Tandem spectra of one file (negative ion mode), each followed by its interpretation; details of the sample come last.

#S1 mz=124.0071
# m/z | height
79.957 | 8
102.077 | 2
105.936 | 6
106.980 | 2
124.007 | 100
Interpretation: [M-H]- of C2H7NO3S, probably Taurine, NCCS(=O)(=O)O. Likely class: Organic sulfonic acids and derivatives. It comes off at 1.6 min. Collision energy 30.
Peak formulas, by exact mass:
106.980: C2H3O3S- loss of NH3
124.007: C2H6NO3S- (precursor)
Candidates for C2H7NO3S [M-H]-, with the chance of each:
Taurine, NCCS(=O)(=O)O, p=72%
NCC=S(=O)(O)O, p=4%
not listed, p=24%

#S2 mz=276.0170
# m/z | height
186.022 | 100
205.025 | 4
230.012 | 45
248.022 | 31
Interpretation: Tentative composition C9H10NO7S-. It comes off at 1.6 min. Collision energy 30.
Peak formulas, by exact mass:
186.022: C7H8NO3S- loss of C2H2O4
230.012: C8H8NO5S- loss of CH2O2

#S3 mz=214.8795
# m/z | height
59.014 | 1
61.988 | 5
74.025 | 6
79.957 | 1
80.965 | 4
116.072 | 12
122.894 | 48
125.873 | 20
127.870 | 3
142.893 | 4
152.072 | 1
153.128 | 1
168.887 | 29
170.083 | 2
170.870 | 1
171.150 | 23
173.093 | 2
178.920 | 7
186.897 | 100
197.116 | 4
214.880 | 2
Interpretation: Reads as inorganic or metal-containing ion. It comes off at 1.6 min. Collision energy 30.

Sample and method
Sample origin: Mus musculus
MS platform: Thermo Orbitrap Exploris 120
Sample metadata: treatment: saline control (gavage); dose: 0 mg/kg; time: 8 weeks; extract: 80% methanol-water; strain: C57BL/6J; material: ileal contents
Title: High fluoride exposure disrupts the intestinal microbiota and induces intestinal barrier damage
